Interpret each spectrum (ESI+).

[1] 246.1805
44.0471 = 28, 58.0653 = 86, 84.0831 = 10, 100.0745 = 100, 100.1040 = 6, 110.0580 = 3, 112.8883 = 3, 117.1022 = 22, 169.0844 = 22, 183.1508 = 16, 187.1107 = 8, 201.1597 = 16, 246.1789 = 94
Losses from the precursor: CH3NO to 201.1597. Small ions: 117.1022 C5H13N2O+, 58.0653 C3H8N+. It comes off at 45.7 min.

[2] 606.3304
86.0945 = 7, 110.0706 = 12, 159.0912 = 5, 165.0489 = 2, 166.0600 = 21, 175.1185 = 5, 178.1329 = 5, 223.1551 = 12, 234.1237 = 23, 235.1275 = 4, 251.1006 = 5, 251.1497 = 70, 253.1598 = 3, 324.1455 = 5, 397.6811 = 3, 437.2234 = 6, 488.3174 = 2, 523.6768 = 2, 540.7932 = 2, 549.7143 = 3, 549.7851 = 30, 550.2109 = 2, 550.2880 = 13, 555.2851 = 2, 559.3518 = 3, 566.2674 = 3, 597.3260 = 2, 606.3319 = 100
Small ions: 159.0912 C10H11N2+, 110.0706 C5H8N3+. It comes off at 46.1 min.

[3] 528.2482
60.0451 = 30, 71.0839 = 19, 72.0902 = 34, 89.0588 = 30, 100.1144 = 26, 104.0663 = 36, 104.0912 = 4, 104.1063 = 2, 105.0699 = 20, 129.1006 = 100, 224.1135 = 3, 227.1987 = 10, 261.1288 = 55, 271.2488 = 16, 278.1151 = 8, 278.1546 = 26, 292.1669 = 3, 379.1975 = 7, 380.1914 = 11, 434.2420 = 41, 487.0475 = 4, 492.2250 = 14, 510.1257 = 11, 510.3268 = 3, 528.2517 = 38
Small ions: 105.0699 C8H9+, 89.0588 C4H9O2+, 60.0451 C2H6NO+. It comes off at 46.2 min.

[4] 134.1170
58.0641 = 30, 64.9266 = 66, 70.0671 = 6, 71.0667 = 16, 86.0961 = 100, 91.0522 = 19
Ion formula probably C6H16NO2+. The call may need more than this one scan. It comes off at 46.9 min.

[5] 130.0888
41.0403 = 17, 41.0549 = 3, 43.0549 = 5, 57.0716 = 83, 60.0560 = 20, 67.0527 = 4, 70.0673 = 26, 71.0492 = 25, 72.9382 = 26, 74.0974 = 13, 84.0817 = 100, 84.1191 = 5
Losses from the precursor: C2H4O2 to 70.0673. Small ions: 84.0817 C5H10N+, 74.0974 C4H12N+. It comes off at 48.7 min.

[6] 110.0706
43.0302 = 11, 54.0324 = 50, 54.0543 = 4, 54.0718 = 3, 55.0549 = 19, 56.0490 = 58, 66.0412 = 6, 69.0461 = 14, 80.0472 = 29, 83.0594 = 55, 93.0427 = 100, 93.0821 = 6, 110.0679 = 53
Losses from the precursor: HCN to 83.0594. Small ions: 56.0490 C3H6N+, 55.0549 C4H7+. It comes off at 48.8 min.

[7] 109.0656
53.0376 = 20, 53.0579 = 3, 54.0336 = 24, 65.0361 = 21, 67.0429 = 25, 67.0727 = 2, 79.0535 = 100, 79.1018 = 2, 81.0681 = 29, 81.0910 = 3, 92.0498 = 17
Small ions: 79.0535 C6H7+. It comes off at 49.0 min.

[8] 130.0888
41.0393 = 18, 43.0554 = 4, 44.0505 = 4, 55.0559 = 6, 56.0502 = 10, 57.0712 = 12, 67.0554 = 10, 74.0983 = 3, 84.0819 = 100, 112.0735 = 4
Small ions: 56.0502 C3H6N+, 41.0393 C3H5+. It comes off at 49.1 min.

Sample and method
Species: Homo sapiens
Mass spectrometer: 6545 Q-TOF LC/MS
Study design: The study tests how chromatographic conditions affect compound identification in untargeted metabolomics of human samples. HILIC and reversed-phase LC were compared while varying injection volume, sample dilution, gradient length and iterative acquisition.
Sample: gradient duration: 120 min; dose: 10 uL injection
Dataset: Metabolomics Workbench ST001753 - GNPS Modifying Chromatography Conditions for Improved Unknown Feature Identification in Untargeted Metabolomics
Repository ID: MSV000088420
